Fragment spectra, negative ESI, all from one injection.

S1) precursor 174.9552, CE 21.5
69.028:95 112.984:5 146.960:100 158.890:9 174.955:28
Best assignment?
Reads as inorganic or metal-containing ion. Eluted at 19.9 min.

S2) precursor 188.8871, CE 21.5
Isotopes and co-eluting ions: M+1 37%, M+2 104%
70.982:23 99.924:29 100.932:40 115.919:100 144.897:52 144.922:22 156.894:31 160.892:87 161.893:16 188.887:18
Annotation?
Reads as inorganic or metal-containing ion. Eluted at 19.9 min.

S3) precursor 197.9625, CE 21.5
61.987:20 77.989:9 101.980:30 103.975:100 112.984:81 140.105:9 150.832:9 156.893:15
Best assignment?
Reads as inorganic or metal-containing ion. Eluted at 19.9 min.

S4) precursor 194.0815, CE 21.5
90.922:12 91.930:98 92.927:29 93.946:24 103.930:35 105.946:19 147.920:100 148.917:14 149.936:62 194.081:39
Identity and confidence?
Reads as inorganic or metal-containing ion. The spectrum may be mixed. Eluted at 19.8 min.

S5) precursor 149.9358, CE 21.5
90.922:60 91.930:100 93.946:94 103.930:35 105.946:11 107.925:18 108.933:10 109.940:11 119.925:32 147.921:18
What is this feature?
Reads as inorganic or metal-containing ion. Eluted at 19.9 min.

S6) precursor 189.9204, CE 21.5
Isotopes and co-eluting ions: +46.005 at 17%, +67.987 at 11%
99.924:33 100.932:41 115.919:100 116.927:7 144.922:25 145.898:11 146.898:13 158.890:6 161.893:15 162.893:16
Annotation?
Reads as inorganic or metal-containing ion. Eluted at 19.9 min.

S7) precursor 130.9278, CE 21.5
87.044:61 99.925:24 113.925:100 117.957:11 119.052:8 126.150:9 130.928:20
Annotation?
Reads as inorganic or metal-containing ion. The spectrum may be mixed. Eluted at 20.0 min.

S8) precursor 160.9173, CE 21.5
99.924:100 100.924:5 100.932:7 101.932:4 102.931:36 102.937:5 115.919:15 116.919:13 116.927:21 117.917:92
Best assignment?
Reads as inorganic or metal-containing ion. The spectrum may be mixed. Eluted at 20.0 min.

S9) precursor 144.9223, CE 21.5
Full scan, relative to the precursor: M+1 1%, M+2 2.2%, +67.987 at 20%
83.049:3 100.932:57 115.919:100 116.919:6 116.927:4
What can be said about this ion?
Reads as inorganic or metal-containing ion. Eluted at 20.0 min.

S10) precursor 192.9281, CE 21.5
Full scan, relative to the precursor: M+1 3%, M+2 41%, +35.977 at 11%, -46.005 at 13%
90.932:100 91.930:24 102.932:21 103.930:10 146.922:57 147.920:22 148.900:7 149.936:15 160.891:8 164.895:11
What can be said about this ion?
Reads as inorganic or metal-containing ion. Eluted at 19.9 min.

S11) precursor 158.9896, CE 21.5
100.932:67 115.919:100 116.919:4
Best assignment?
Reads as inorganic or metal-containing ion. The spectrum may be mixed. Eluted at 20.0 min.

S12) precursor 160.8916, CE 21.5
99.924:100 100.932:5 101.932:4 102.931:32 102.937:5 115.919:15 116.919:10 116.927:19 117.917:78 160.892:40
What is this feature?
Reads as inorganic or metal-containing ion. The spectrum may be mixed. Eluted at 19.9 min.

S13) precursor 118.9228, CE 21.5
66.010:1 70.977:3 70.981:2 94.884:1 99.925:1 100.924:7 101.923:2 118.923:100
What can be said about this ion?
Reads as inorganic or metal-containing ion. Eluted at 20.0 min.

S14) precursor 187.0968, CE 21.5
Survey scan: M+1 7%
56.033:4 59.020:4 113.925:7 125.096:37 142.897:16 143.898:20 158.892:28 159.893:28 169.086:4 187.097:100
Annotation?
Reads as inorganic or metal-containing ion. A better scan would help confirm this. Eluted at 20.0 min.

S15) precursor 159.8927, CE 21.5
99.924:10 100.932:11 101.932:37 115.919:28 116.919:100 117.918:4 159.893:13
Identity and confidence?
Reads as inorganic or metal-containing ion. The spectrum may be mixed. Eluted at 19.8 min.

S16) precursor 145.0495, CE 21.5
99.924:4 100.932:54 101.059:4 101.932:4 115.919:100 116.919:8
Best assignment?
Reads as inorganic or metal-containing ion. The spectrum may be mixed. Eluted at 19.9 min.

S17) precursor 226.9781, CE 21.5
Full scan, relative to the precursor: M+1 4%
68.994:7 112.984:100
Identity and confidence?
Reads as inorganic or metal-containing ion. A better scan would help confirm this. Eluted at 19.9 min.

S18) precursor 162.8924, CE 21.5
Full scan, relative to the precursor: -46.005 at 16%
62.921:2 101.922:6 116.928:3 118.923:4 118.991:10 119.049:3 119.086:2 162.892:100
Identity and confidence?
Reads as inorganic or metal-containing ion. A better scan would help confirm this. Eluted at 19.9 min.

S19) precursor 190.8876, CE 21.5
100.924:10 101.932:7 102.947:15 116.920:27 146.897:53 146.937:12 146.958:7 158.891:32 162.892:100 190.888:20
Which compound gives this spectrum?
Reads as inorganic or metal-containing ion. The spectrum may be mixed. Eluted at 20.0 min.

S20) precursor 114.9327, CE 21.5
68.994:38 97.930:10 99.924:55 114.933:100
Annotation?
Reads as inorganic or metal-containing ion. A better scan would help confirm this. Eluted at 19.9 min.

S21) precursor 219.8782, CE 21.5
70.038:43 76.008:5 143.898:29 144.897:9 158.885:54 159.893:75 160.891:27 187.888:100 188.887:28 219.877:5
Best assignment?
Reads as inorganic or metal-containing ion. Eluted at 20.0 min.

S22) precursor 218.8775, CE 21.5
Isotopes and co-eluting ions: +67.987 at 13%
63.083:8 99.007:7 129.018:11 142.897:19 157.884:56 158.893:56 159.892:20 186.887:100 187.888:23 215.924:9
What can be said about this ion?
Reads as inorganic or metal-containing ion. Eluted at 20.0 min.

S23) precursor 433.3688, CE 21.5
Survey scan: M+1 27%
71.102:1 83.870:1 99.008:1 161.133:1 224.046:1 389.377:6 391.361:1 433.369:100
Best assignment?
Best ion formula, uncertain: C28H49O3-. Eluted at 19.9 min.

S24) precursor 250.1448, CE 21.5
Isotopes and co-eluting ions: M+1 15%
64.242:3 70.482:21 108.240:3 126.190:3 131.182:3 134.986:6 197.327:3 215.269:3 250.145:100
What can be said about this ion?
Reads as inorganic or metal-containing ion. A better scan would help confirm this. Eluted at 19.9 min.

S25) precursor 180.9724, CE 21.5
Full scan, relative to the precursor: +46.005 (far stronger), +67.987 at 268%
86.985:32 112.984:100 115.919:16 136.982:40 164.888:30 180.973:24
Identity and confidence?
Reads as inorganic or metal-containing ion. Eluted at 19.9 min.

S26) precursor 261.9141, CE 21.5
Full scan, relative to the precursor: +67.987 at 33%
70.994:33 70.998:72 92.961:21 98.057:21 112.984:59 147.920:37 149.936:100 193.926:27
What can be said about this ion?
Reads as inorganic or metal-containing ion. Eluted at 19.8 min.

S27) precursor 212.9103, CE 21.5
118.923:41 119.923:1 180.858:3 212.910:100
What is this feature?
Reads as inorganic or metal-containing ion. Eluted at 19.9 min.

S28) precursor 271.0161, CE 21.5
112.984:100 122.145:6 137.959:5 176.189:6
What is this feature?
Reads as inorganic or metal-containing ion. Eluted at 19.8 min.

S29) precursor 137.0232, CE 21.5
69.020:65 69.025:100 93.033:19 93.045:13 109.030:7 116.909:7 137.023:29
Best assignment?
Reads as inorganic or metal-containing ion. A better scan would help confirm this. Eluted at 19.8 min.

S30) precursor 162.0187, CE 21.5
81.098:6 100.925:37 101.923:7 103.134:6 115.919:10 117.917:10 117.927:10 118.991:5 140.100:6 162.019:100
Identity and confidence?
Reads as inorganic or metal-containing ion. The spectrum may be mixed. Eluted at 19.9 min.

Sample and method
Sample origin: Solanum lycopersicum
Instrument: Thermo Q Exactive Plus Orbitrap
Sample: method: C30 reversed phase, negative mode; material: roots; extract: isopropanol/chloroform/methanol lipid extraction; treatment: hypoxia (48 h waterlogging); strain: Moneymaker
Project: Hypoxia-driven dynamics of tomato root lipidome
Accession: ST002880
